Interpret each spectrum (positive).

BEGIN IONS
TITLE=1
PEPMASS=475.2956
84.075 11
174.064 11
251.046 96
252.048 14
307.107 100 C16H20O4P+
308.113 21
309.121 13
363.170 75 C20H28O4P+
364.175 11
416.177 11
END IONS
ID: Best ion formula, uncertain: C28H44O4P+. This scan alone may not settle the call. Estimated probability 0.82. RT 498 s.
Chance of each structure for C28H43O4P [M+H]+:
- CC(C)(C)CC(C)(C)c1ccc(OP(=O)(O)Oc2ccc(C(C)(C)CC(C)(C)C)cc2)cc1 0.19
- bis(4-tert-butylphenyl) 2-ethylhexyl phosphate, CCCCC(CC)COP(=O)(Oc1ccc(C(C)(C)C)cc1)Oc1ccc(C(C)(C)C)cc1 0.14
- bis(2,4-ditert-butylphenyl) hydrogen phosphate, CC(C)(C)c1ccc(OP(=O)(O)Oc2ccc(C(C)(C)C)cc2C(C)(C)C)c(C(C)(C)C)c1 0.03
- other 0.64

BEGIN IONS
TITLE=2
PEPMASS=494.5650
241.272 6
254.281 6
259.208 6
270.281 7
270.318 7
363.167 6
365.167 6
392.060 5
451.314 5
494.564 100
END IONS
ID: Best ion formula, uncertain: C34H72N+. This scan alone may not settle the call. RT 545 s.

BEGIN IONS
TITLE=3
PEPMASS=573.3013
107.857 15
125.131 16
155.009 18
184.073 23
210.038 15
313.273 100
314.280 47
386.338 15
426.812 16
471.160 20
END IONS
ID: Tentatively the lipid LPI 16:0 (C25H49O12P, [M+H]+). RT 389 s.

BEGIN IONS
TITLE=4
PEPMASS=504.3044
79.054 11 C6H7+
120.965 29
164.005 14
213.103 12
268.918 13
341.304 100 C21H41O3+
461.267 16
462.269 17
468.376 12
504.304 11 precursor
END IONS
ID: Tentatively the lipid LPE 18:0 (C23H48NO7P, [M+Na]+). Estimated probability 0.57. RT 433 s.

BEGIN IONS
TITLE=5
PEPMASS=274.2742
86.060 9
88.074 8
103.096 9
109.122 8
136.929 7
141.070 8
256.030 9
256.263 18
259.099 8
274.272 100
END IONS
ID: Best ion formula, uncertain: C16H36NO2+. RT 334 s.

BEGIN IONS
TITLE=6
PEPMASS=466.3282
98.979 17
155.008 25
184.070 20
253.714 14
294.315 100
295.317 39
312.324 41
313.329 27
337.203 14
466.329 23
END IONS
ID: Tentatively the lipid LPE O-18:1 (C23H48NO6P, [M+H]+). RT 458 s.

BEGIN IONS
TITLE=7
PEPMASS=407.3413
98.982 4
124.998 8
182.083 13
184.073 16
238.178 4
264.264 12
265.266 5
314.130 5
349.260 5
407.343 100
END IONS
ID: No annotation. RT 515 s.

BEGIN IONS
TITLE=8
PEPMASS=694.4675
86.092 7
98.982 10
124.996 8
168.043 7 C11H6NO+
184.073 100
185.075 20
372.044 7
377.276 7
385.975 8
605.503 7
END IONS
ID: Best ion formula, uncertain: C35H69NO10P+. Estimated probability 0.54. RT 485 s.

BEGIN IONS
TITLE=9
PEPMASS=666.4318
86.097 11 C5H12N+
104.107 18 C5H14NO+
125.000 10 C2H6O4P+
140.071 10 C7H10NO2+
184.072 100
288.174 10 C21H22N+
389.141 10
487.280 19
488.281 11
664.413 14
END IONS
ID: Best ion formula, uncertain: C33H65NO10P+. Class: Glycerophospholipids. This scan alone may not settle the call. Estimated probability 0.74. RT 446 s.

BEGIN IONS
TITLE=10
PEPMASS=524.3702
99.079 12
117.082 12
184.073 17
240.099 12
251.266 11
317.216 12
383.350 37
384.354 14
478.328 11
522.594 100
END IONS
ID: Best ion formula, uncertain: C26H55NO7P+. RT 509 s.

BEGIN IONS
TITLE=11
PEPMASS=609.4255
101.070 11 C4H9N2O+
104.109 17
137.082 12
184.075 100
213.088 11 C7H18O5P+
310.350 11
342.201 11 C14H33NO6P+
425.403 16
544.033 12
554.319 17
END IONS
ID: Tentatively the lipid PC 22:1 (C30H58NO8P, [M+NH4]+). This scan alone may not settle the call. Estimated probability 0.69. RT 485 s.

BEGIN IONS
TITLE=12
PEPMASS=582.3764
97.100 18 C7H13+
98.985 42 H4O4P+
109.103 28
129.091 16 C7H13O2+
155.011 61 C3H8O5P+
205.109 15
397.366 100 C25H49O3+
398.367 38
399.377 15
540.432 16
END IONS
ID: Tentatively the lipid LPS 22:0 (C28H56NO9P, [M+H]+). Estimated probability 0.55. RT 528 s.

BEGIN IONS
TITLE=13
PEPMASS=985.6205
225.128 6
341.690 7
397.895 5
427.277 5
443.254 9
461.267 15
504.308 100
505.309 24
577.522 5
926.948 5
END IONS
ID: Best ion formula, uncertain: C46H96N2NaO14P2+. This scan alone may not settle the call. Estimated probability 0.69. RT 442 s.

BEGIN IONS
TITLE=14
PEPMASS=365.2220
109.063 10 C7H9O+
184.081 10
223.084 11 C14H11N2O+
238.071 37
250.815 10
251.082 100 C15H11N2O2+
252.089 47
253.096 27 C15H13N2O2+
254.097 10
295.147 11
END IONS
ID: Likely formula C23H28N2O2 ([M+H]+, ion C23H29N2O2+). Estimated probability 0.74. RT 547 s.
Chance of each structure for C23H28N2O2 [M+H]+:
- 1-(methylamino)-4-(octylamino)anthracene-9,10-dione, CCCCCCCCNc1ccc(NC)c2c1C(=O)c1ccccc1C2=O 0.15
- 1-(2-ethylhexylamino)-4-(methylamino)anthracene-9,10-dione, CCCCC(CC)CNc1ccc(NC)c2c1C(=O)c1ccccc1C2=O 0.10
- 1-(butylamino)-4-(3-methylbutylamino)anthracene-9,10-dione, CCCCNc1ccc(NCCC(C)C)c2c1C(=O)c1ccccc1C2=O 0.09
- CCCCCNc1ccc(NCCCC)c2c1C(=O)c1ccccc1C2=O (in silico) 0.03
- other 0.63

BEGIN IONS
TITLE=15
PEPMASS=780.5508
146.980 50
184.074 100
263.241 15
500.309 14 C26H47NO6P+
575.497 14
597.487 38
598.493 19
719.868 15
722.481 13
780.550 38 precursor
END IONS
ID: Probably PC 36:4;O, C44H80NO9P, as [M+H-H2O]+. Estimated probability 0.77. RT 469 s.

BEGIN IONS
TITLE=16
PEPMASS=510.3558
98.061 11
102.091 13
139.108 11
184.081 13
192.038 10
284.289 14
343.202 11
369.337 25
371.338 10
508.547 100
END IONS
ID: Best ion formula, uncertain: C25H53NO7P+. RT 489 s.

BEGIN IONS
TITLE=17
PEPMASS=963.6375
216.066 8 C12H10NO3+
341.306 17
342.306 11
421.272 5
464.313 18
465.312 8
482.324 100
482.378 5
483.329 25
484.327 6
END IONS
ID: Best ion formula, uncertain: C46H97N2O14P2+. This scan alone may not settle the call. Estimated probability 0.71. RT 440 s.

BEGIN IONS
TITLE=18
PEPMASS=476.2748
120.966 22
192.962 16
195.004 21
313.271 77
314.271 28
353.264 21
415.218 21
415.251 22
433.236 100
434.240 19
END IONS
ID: The ion is C21H44NNaO7P+. RT 401 s.

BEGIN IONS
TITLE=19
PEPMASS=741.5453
164.009 32
184.075 47
558.487 28
601.517 32
602.524 38 C35H73NO4P+
603.533 100
604.532 41 C38H70NO4+
682.479 34 C36H70NNaO7P+
683.482 32
741.547 33 precursor
END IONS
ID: Tentatively the lipid SM 34:1;O3 (C39H79N2O7P, [M+Na]+). This scan alone may not settle the call. Estimated probability 0.68. RT 540 s.

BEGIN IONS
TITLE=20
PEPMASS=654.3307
295.108 7
337.023 10
393.086 16 C15H23O8P2+
525.180 25 C25H35O8P2+
526.180 12
581.243 100 C29H43O8P2+
582.246 33
583.251 7
637.306 69 C33H51O8P2+
638.308 23
END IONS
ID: Best ion formula, uncertain: C33H54NO8P2+. The call may need more than this one scan. Estimated probability 0.66. RT 518 s.
Chance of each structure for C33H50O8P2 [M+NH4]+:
- CC(C)(C)c1ccc(OP2(=O)OCC3(CO2)COP(=O)(Oc2ccc(C(C)(C)C)cc2C(C)(C)C)OC3)c(C(C)(C)C)c1 0.34
- other 0.66

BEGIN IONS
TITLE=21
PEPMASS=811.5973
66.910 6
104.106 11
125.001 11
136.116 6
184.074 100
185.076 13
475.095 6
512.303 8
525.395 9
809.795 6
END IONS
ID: Tentatively the lipid PC 38:4 (C46H84NO8P, [M+H]+). What was isolated is the M+1 isotope of that ion. Estimated probability 0.60. RT 451 s.

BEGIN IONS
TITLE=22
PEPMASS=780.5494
105.108 7
146.980 23
184.073 100
597.492 17
598.485 15
599.505 13
666.482 14 C38H69NO6P+
721.476 27 C41H70O8P+
725.547 10 C42H78O7P+
780.551 18 precursor
END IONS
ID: Likely formula C44H78NO8P ([M+H]+, ion C44H79NO8P+). Class: Glycerophospholipids. Estimated probability 0.81. RT 499 s.

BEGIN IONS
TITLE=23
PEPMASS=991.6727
104.106 33 C5H14NO+
184.915 8
342.348 9
496.339 100
497.346 30
498.351 9
518.318 41
518.428 9
599.450 9
991.666 28 precursor
END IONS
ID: The ion is C48H101N2O14P2+. This scan alone may not settle the call. Estimated probability 0.95. RT 405 s.

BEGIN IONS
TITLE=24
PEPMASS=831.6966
104.108 9 C5H14NO+
184.074 100
185.077 13
203.124 10
251.014 9
285.931 10
413.946 10
526.288 9
575.499 16
725.570 9
END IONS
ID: Best ion formula, uncertain: C47H96N2O7P+. RT 453 s.

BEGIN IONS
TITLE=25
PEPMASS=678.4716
107.086 9 C8H11+
164.119 8
184.073 100
349.223 11
577.508 10
578.522 9
581.240 21
638.312 25
659.276 11
669.326 13
END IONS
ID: Tentatively the lipid PC 27:1;O (C35H68NO9P, [M+H]+). This scan alone may not settle the call. Estimated probability 0.69. RT 518 s.

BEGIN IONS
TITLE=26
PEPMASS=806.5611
75.977 4
104.130 5
146.979 7
184.073 100
185.079 17
489.421 4
677.480 4
747.494 4 C43H72O8P+
804.559 4
806.562 11
END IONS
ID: Tentatively the lipid PC 38:6 (C46H80NO8P, [M+H]+). This scan alone may not settle the call. Estimated probability 0.65. RT 514 s.

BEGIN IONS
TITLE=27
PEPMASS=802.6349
63.016 14
133.083 13
135.120 12
146.981 20
184.073 100
185.079 16
204.083 12
254.053 13
298.860 12
662.623 12 C39H85NO4P+
END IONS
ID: Best ion formula, uncertain: C45H89NO8P+. Estimated probability 0.57. RT 486 s.

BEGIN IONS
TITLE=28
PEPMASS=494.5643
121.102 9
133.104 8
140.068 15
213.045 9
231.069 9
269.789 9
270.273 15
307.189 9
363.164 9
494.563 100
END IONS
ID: Best ion formula, uncertain: C34H72N+. This scan alone may not settle the call. RT 517 s.

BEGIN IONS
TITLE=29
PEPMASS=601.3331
81.074 15
149.134 13
152.118 13
174.069 12
184.065 13
321.055 19
323.972 14
341.306 100 C21H41O3+
342.305 23
343.322 16 C21H43O3+
END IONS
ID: Tentatively the lipid LPI 18:0 (C27H53O12P, [M+H]+). This scan alone may not settle the call. Estimated probability 0.57. RT 420 s.

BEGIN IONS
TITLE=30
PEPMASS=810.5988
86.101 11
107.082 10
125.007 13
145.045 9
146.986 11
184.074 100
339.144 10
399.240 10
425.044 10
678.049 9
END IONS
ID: Probably PC 38:4, C46H84NO8P, as [M+H]+. Estimated probability 0.74. RT 424 s.

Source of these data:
Species named by the depositors: Homo sapiens
Instrument: maXis
Preparation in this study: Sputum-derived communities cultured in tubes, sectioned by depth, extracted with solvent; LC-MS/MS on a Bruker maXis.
Treatment: untreated
Material: sputum culture section
Study: 3D WinCF Tubes
Accession: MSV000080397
